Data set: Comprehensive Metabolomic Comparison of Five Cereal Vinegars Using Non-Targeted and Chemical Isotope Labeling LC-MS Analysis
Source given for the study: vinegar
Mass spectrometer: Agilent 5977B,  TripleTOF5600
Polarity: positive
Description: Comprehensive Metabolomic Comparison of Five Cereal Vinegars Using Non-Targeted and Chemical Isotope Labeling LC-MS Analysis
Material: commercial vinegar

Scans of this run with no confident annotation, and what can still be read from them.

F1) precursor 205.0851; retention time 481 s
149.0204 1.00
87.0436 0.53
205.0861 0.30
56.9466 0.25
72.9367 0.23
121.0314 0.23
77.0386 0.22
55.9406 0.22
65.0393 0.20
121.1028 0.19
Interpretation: C12H13O3+; most likely C12H12O3 as [M+H]+. No structure assigned. Some main peaks are unassigned, so the spectrum may be mixed.

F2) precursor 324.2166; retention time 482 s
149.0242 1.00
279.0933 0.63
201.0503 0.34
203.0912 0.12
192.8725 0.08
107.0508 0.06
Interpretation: C18H30NO4+; most likely C18H26O4 as [M+NH4]+. No structure assigned.

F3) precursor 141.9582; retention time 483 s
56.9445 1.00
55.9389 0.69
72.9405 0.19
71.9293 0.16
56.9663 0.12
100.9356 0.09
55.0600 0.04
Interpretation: Reads as inorganic or metal-containing ion.

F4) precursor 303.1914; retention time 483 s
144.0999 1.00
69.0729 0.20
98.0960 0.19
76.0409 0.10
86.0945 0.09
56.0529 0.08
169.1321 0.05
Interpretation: Best ion formula, uncertain: C14H27N2O5+. The call may need more than this one scan. Some main peaks are unassigned, so the spectrum may be mixed.

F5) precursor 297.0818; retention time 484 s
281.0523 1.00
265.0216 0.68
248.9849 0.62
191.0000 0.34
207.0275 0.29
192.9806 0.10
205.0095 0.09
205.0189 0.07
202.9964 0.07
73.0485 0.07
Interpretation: Reads as siloxane background ion.

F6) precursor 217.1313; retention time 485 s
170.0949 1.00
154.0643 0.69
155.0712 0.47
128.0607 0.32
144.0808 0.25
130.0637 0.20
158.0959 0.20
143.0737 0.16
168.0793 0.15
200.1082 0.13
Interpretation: Formula: undetermined. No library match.

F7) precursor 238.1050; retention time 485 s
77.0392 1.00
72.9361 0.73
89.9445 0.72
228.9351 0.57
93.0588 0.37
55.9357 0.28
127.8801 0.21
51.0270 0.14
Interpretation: Ion formula C10H17NNaO4+; adduct and structure open. This ion alone may not settle the call.

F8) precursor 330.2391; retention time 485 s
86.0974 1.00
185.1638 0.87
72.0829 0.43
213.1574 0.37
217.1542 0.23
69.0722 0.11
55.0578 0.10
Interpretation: [M+H]+ of C16H31N3O4; a weak lead is Val-Val-Ile, CCC(C)C(NC(=O)C(NC(=O)C(N)C(C)C)C(C)C)C(=O)O or something close to it.
Peak formulas, by exact mass: 86.0974 C5H12N+; 185.1638 C10H21N2O+; 217.1542 C10H21N2O3+
Structure candidates for C16H31N3O4 [M+H]+, most likely first: Val-Val-Ile, CCC(C)C(NC(=O)C(NC(=O)C(N)C(C)C)C(C)C)C(=O)O, p=0.11; Val-Ile-Val, CCC(C)C(NC(=O)C(N)C(C)C)C(=O)NC(C(=O)O)C(C)C, p=0.11; other, p=0.78

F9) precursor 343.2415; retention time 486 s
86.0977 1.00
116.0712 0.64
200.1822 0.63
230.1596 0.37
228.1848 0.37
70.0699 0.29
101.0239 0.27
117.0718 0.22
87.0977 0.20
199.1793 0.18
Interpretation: [M+H]+ of C17H31N3O4; a weak lead is Ile-Ile-Pro, CCC(C)C(N)C(=O)NC(C(=O)N1CCCC1C(=O)O)C(C)CC or something close to it. The selected precursor is its M+1 isotope peak.

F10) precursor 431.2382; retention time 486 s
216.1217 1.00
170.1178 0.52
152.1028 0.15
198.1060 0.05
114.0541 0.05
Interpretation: The ion at 216.1217 would be the monomer if this is a proton-bound dimer. Formula: undetermined. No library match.

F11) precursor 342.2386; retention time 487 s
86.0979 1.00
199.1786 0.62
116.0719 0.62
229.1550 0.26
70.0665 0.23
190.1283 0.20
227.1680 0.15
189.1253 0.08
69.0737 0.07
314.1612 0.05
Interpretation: Best ion formula, uncertain: C17H32N3O4+. This ion alone may not settle the call.

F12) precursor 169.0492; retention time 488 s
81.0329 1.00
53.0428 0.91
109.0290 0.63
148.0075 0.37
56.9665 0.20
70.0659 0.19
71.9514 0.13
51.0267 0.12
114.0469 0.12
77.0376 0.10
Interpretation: Losses from the precursor: C2H4O2 to 109.0290. Fragments with one fitting formula: 109.0290 C6H5O2+. Formula: undetermined. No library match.

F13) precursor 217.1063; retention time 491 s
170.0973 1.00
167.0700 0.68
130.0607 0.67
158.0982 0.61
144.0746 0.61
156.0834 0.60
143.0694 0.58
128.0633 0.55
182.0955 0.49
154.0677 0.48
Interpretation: Formula: undetermined. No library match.

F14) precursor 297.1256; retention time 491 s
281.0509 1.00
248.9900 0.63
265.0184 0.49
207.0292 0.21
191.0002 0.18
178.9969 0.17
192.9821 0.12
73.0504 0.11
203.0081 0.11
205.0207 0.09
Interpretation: Reads as siloxane background ion.

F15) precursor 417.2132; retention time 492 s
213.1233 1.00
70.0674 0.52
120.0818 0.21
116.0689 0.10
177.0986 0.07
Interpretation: C21H29N4O5+; most likely C21H28N4O5 as [M+H]+. No structure assigned.
Peak formulas, by exact mass: 120.0818 C8H10N+; 177.0986 C5H13N4O3+; 213.1233 C10H17N2O3+
Structure candidates for C21H28N4O5 [M+H]+, most likely first: NCC(=O)NC(Cc1ccccc1)C(=O)N1CCCC1C(=O)N1CCCC1C(=O)O (in silico), p=0.12; NC(Cc1ccccc1)C(=O)NCC(=O)N1CCCC1C(=O)N1CCCC1C(=O)O (in silico), p=0.04; other, p=0.84

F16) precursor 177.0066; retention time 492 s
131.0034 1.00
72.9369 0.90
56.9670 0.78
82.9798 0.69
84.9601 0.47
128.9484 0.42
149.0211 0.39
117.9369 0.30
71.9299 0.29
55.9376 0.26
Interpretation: Reads as inorganic or metal-containing ion.

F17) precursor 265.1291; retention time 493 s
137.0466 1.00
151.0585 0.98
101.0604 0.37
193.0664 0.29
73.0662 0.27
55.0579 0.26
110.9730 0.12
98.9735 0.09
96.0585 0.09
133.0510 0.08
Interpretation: Fragments with one fitting formula: 101.0604 C5H9O2+. Tentative formulas, best first: C12H25O2S2+ 0.15. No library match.

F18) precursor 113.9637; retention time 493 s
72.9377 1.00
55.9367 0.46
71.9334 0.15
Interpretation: Reads as inorganic or metal-containing ion.

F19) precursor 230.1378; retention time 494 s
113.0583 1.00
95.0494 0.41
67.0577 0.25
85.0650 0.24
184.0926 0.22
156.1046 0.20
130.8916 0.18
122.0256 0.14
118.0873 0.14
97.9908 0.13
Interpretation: Best ion formula, uncertain: C11H20NO4+. The call may need more than this one scan.

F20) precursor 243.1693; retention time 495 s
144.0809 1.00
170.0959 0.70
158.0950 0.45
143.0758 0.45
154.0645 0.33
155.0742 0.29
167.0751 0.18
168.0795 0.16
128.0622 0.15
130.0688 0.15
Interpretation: Formula: undetermined. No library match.

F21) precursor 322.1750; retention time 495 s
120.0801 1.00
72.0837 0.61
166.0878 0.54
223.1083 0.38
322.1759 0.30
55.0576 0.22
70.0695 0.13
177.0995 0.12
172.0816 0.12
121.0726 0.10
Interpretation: Best ion formula, uncertain: C16H24N3O4+. The call may need more than this one scan.

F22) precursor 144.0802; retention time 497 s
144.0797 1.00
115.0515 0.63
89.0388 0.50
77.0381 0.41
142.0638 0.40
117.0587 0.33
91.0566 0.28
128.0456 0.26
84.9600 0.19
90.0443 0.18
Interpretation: Best ion formula, uncertain: C10H10N+. May be an in-source fragment.

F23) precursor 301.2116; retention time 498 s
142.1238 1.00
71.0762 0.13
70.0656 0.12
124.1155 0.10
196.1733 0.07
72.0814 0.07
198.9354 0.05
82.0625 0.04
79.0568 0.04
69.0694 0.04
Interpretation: C15H29N2O4+; most likely C15H28N2O4 as [M+H]+. No structure assigned. This scan alone may not settle the call.
Peak formulas, by exact mass: 69.0694 C5H9+; 70.0656 C4H8N+; 72.0814 C4H10N+; 142.1238 C8H16NO+

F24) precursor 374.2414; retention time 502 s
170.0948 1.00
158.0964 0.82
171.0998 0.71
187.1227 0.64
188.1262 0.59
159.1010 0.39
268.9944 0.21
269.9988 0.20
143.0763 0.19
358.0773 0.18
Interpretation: Best ion formula, uncertain: C24H29N4+. The selected precursor is its M+1 isotope peak.

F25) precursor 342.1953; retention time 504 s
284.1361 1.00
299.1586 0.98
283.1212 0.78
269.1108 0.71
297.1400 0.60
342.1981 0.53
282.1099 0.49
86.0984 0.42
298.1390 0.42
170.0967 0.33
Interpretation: Best ion formula, uncertain: C23H24N3+. Some main peaks are unassigned, so the spectrum may be mixed.

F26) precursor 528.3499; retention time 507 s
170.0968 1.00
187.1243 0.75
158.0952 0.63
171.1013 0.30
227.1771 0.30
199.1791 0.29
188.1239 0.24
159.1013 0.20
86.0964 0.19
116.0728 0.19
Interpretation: Fragments with one fitting formula: 170.0968 C12H12N+, 86.0964 C5H12N+. Formula: undetermined. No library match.

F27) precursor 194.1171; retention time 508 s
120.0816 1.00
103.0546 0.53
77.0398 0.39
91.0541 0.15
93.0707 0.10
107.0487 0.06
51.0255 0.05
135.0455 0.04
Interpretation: [M+H]+ of C11H15NO2; best candidate, uncertain: Ethyl L-phenylalanate, CCOC(=O)C(N)Cc1ccccc1.
Peak formulas, by exact mass: 77.0398 C6H5+; 91.0541 C7H7+; 93.0707 C7H9+; 103.0546 C8H7+ loss of C3H9NO2; 107.0487 C7H7O+ loss of C4H9NO; 120.0816 C8H10N+ loss of C3H6O2
Structure candidates for C11H15NO2 [M+H]+, most likely first: Ethyl L-phenylalanate, CCOC(=O)C(N)Cc1ccccc1, p=0.60; other, p=0.40

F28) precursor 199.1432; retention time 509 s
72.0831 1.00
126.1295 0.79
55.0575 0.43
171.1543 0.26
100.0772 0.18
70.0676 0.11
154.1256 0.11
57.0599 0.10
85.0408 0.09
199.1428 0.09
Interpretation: Ion formula C10H19N2O2+; adduct and structure open. This scan alone may not settle the call. Some main peaks are unassigned, so the spectrum may be mixed.

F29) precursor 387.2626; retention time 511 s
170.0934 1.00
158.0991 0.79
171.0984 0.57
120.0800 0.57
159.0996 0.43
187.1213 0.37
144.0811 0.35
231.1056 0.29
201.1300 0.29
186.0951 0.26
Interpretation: Fragments with one fitting formula: 144.0811 C10H10N+. Formula: undetermined. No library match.

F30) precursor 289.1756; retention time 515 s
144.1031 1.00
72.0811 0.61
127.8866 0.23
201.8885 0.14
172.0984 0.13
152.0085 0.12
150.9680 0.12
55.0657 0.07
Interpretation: Fragments with one fitting formula: 144.1031 C7H14NO2+, 72.0811 C4H10N+. Tentative formulas, best first: C13H25N2O5+ 0.21. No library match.
